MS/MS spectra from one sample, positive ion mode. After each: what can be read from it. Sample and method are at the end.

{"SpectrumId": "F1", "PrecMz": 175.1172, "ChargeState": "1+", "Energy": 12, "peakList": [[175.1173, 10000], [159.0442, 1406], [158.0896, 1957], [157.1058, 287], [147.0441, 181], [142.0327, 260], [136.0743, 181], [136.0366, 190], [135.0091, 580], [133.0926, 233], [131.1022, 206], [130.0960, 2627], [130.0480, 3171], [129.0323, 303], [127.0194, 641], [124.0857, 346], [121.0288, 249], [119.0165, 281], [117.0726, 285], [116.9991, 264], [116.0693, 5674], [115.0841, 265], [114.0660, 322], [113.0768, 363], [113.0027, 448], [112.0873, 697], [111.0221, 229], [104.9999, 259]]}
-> Tentative composition C6H15N4O2+. This scan alone may not settle the call. tR 8.2 min.

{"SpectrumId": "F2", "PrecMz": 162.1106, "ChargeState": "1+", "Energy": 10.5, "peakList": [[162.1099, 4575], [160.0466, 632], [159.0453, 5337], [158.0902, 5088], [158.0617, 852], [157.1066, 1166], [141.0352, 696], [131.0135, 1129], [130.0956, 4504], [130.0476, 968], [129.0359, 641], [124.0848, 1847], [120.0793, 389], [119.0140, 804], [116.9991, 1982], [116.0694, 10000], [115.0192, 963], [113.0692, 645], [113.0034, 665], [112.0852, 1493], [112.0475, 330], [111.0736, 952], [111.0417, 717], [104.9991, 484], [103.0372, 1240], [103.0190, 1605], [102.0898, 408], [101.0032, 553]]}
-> Tentative composition C7H16NO3+. The call may need more than this one scan. Much of the strong signal is not assigned to this ion. tR 8.2 min.

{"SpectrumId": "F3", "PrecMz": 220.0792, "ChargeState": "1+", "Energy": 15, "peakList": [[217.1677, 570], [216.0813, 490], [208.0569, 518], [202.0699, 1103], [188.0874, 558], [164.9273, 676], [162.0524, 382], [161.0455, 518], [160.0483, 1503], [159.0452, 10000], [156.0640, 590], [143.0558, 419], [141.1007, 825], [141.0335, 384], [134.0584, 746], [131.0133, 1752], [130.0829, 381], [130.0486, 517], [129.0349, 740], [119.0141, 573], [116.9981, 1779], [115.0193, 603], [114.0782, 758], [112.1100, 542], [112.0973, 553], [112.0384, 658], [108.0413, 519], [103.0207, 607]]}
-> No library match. No formula scored well. Fragments with one fitting formula: 130.0486 C5H8NO3+, 112.0384 C5H6NO2+. tR 8.2 min.

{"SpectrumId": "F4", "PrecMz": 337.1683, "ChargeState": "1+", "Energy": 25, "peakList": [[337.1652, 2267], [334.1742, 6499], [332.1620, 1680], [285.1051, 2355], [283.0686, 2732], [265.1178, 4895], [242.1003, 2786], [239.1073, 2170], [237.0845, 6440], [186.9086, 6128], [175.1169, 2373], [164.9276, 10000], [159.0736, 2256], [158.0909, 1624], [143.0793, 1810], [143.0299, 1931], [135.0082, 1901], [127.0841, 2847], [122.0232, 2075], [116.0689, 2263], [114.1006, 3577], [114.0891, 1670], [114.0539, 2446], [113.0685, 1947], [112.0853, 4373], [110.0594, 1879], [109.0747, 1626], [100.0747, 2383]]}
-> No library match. No formula scored well. Losses from the precursor: C6H10O5 to 175.1169. Fragments with one fitting formula: 158.0909 C6H12N3O2+, 116.0689 C5H10NO2+, 114.0539 C5H8NO2+, 112.0853 C5H10N3+, 110.0594 C6H8NO+, 109.0747 C6H9N2+. tR 8.2 min.

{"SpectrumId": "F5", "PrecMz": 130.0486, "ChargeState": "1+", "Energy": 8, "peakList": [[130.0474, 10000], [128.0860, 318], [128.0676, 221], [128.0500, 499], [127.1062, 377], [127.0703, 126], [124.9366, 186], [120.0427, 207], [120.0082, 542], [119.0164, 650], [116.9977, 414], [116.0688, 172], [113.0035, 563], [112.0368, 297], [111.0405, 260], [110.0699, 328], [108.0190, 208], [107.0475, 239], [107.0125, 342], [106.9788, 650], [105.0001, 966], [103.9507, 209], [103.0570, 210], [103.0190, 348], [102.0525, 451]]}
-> Tentative composition C5H8NO3+. May be an in-source fragment. tR 8.3 min.

{"SpectrumId": "F6", "PrecMz": 309.1276, "ChargeState": "1+", "Energy": 22, "peakList": [[273.1058, 1958, "C11H17N2O6+ (loss of 2 H2O)"], [261.0842, 2053], [256.0765, 947], [238.0693, 1349, "C11H12NO5+ (loss of H9NO3)"], [237.0832, 662], [225.0845, 1317, "C10H13N2O4+ (loss of CH8O4)"], [223.9743, 753], [209.0880, 611], [208.0571, 5879], [194.0796, 767, "C10H12NO3+ (loss of CH9NO5)"], [192.0627, 908], [164.9294, 1045], [164.0695, 1099, "C9H10NO2+ (loss of C2H11NO6)"], [162.0527, 1357, "C9H8NO2+ (loss of C2H13NO6)"], [144.0624, 677], [142.0472, 1243], [136.0741, 905, "C8H10NO+ (loss of C3H11NO7)"], [130.0929, 1321], [130.0479, 10000, "C5H8NO3+ (loss of C6H13NO5)"], [128.0686, 1560, "C6H10NO2+ (loss of C5H11NO6)"], [127.0841, 674], [127.0380, 1049, "C6H7O3+ (loss of C5H14N2O5)"], [126.0546, 748, "C6H8NO2+ (loss of C5H13NO6)"], [114.1003, 771], [111.0420, 1554], [110.0666, 618], [102.0538, 1501, "C4H8NO2+"], [101.0657, 652]]}
-> [M+H]+ of C11H20N2O8; a weak lead is NC(=O)CCC(NCC(=O)C(O)C(O)C(O)CO)C(=O)O or something close to it. Confidence 0.51. tR 8.3 min.
Ranked candidates for C11H20N2O8 [M+H]+: NC(=O)CCC(NCC(=O)C(O)C(O)C(O)CO)C(=O)O 0.31; none of these 0.69

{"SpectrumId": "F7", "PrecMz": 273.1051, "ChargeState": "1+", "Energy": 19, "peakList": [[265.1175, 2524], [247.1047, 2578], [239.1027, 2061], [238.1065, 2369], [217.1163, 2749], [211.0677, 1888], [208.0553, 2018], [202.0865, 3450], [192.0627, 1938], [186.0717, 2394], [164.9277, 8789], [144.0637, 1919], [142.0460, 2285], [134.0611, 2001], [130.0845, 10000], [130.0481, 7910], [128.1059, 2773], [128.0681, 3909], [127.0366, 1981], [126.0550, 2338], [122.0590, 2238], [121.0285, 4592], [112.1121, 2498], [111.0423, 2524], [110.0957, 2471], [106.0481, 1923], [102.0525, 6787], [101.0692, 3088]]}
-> Tentative composition C11H17N2O6+. This ion alone may not settle the call. tR 8.3 min.

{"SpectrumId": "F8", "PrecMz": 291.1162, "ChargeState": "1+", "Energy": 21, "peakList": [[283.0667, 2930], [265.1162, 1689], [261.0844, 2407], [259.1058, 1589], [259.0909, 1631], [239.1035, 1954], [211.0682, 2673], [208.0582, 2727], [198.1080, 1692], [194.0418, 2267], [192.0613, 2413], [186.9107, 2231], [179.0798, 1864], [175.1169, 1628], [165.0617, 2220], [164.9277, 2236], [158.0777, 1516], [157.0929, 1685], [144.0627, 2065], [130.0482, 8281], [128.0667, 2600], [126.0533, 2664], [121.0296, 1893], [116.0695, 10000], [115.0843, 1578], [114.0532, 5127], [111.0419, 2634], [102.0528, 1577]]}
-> Tentative composition C11H19N2O7+. tR 8.3 min.

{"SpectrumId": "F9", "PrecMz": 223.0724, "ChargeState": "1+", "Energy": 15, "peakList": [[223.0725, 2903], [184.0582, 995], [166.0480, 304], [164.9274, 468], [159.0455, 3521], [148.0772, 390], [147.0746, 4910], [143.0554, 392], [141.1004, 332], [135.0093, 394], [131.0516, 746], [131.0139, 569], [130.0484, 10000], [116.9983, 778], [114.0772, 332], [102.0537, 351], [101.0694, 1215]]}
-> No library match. Tentative formulas, best first: C7H15N2O4S+ (score 0.20, explains 68%). Fragments with one fitting formula: 147.0746 C5H11N2O3+, 130.0484 C5H8NO3+, 101.0694 C4H9N2O+. tR 8.3 min.

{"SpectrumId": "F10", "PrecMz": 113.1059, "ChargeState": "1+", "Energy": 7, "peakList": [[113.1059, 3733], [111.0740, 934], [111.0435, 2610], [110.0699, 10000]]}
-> Tentative composition C6H13N2+. May be an in-source fragment. Much of the strong signal is not assigned to this ion. tR 8.3 min.

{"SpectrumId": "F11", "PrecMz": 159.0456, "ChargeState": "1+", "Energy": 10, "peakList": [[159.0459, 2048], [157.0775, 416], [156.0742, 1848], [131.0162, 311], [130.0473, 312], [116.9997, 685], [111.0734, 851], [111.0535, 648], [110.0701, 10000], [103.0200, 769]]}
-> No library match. No formula scored well. Fragments with one fitting formula: 111.0535 C5H7N2O+, 110.0701 C5H8N3+. Commonly read as 110.0701 (histidine immonium), though other structures fit. tR 8.3 min.

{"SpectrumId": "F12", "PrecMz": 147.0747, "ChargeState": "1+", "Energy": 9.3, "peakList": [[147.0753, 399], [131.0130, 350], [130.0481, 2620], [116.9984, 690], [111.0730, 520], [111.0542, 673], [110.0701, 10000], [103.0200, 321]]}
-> Ion formula C5H11N2O3+; adduct and structure open. May be an in-source fragment. tR 8.3 min.

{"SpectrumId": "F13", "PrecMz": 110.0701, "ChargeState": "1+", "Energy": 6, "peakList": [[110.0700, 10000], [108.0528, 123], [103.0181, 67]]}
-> Ion formula C5H8N3+; adduct and structure open. May be an in-source fragment. tR 8.3 min.

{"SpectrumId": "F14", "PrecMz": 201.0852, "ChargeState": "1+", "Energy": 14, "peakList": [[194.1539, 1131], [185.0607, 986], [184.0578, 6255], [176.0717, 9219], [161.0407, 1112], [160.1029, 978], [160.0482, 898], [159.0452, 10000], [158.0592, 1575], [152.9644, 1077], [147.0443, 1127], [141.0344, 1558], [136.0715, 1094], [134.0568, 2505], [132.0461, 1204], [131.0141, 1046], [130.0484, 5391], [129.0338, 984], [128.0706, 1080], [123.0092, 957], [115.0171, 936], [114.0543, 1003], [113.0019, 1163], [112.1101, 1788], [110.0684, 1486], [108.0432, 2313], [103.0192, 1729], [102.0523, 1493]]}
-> Ion formula C8H13N2O4+; adduct and structure open. This ion alone may not settle the call. Much of the strong signal is not assigned to this ion. tR 8.3 min.

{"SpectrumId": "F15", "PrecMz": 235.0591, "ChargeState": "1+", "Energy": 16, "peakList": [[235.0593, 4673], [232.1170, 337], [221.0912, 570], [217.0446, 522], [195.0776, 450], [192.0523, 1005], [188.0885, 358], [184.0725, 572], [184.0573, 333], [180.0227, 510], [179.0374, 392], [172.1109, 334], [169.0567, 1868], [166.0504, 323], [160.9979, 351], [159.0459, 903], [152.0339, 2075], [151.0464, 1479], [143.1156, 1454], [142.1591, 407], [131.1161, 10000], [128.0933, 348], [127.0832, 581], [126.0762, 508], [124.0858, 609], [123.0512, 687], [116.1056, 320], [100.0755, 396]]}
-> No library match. No formula scored well. Losses from the precursor: HNCO to 192.0523. Fragments with one fitting formula: 124.0858 C6H10N3+. tR 8.5 min.

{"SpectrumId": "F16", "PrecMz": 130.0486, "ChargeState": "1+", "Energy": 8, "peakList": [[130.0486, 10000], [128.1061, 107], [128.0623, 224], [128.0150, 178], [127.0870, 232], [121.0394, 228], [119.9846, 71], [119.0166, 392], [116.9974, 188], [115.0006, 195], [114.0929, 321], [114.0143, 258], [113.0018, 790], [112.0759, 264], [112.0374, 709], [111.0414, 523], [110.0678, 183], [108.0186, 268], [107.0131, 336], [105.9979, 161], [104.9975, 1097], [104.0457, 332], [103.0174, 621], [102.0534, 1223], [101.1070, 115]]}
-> Ion formula C5H8NO3+; adduct and structure open. tR 8.5 min.

{"SpectrumId": "F17", "PrecMz": 309.1276, "ChargeState": "1+", "Energy": 22, "peakList": [[261.0853, 2397], [256.0762, 1509], [238.0657, 1218], [237.0854, 994, "C11H13N2O4+ (loss of H8O4)"], [225.1216, 1666], [225.0849, 3735, "C10H13N2O4+ (loss of CH8O4)"], [223.9737, 2300], [220.1045, 997], [209.0905, 1049, "C10H13N2O3+ (loss of CH8O5)"], [208.0586, 7617, "C10H10NO4+ (loss of CH11NO4)"], [198.0838, 1974], [190.0937, 2913], [180.0600, 1453], [164.9269, 3938], [162.0535, 1149, "C9H8NO2+ (loss of C2H13NO6)"], [152.0787, 1225], [142.0472, 1198], [137.0689, 1282, "C7H9N2O+ (loss of C4H12O7)"], [136.0741, 1428, "C8H10NO+ (loss of C3H11NO7)"], [130.0961, 1499], [130.0846, 1864, "C6H12NO2+ (loss of C5H9NO6)"], [130.0481, 10000, "C5H8NO3+ (loss of C6H13NO5)"], [128.0688, 2747, "C6H10NO2+ (loss of C5H11NO6)"], [111.0408, 1896], [110.0695, 971], [110.0590, 1555, "C6H8NO+ (loss of C5H13NO7)"], [101.0693, 1182, "C4H9N2O+"], [100.0741, 1002, "C5H10NO+"]]}
-> [M+H]+ of C11H20N2O8; a weak lead is NC(=O)CCC(NCC(=O)C(O)C(O)C(O)CO)C(=O)O or something close to it. This scan alone may not settle the call. Confidence 0.50. tR 8.5 min.
Ranked candidates for C11H20N2O8 [M+H]+: NC(=O)CCC(NCC(=O)C(O)C(O)C(O)CO)C(=O)O 0.28; none of these 0.72

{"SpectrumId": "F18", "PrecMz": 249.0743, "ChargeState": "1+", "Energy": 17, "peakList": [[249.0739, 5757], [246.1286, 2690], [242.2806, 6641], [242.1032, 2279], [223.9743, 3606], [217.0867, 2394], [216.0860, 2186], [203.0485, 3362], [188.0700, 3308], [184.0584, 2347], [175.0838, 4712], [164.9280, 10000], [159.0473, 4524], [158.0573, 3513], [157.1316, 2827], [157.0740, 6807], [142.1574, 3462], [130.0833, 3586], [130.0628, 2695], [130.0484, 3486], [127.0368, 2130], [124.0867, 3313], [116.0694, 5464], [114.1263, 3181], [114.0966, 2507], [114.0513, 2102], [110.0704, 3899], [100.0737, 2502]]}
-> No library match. No formula scored well. Fragments with one fitting formula: 157.0740 C10H9N2+, 130.0484 C5H8NO3+, 116.0694 C5H10NO2+. tR 8.5 min.

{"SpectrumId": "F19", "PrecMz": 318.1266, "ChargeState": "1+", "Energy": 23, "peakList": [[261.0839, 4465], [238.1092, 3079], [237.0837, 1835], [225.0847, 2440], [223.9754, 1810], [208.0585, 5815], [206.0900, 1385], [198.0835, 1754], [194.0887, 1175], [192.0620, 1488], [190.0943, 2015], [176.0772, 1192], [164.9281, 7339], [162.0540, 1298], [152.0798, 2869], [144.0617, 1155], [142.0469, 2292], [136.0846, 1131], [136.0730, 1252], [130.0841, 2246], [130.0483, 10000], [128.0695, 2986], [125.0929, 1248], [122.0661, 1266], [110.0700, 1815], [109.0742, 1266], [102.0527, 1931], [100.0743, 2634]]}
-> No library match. No formula scored well. Fragments with one fitting formula: 152.0798 C7H10N3O+, 130.0483 C5H8NO3+, 110.0700 C5H8N3+, 109.0742 C6H9N2+. Commonly read as 110.0700 (histidine immonium), though other structures fit. tR 8.5 min.

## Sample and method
Organism or sample type: Homo sapiens
Acquired on: Agilent 6550 QTOF
Sample metadata: clinical group: unexplained infertility; material: follicular fluid; method: HILIC positive mode; fertility status: UI; sample source: Follicular fluid
Dataset: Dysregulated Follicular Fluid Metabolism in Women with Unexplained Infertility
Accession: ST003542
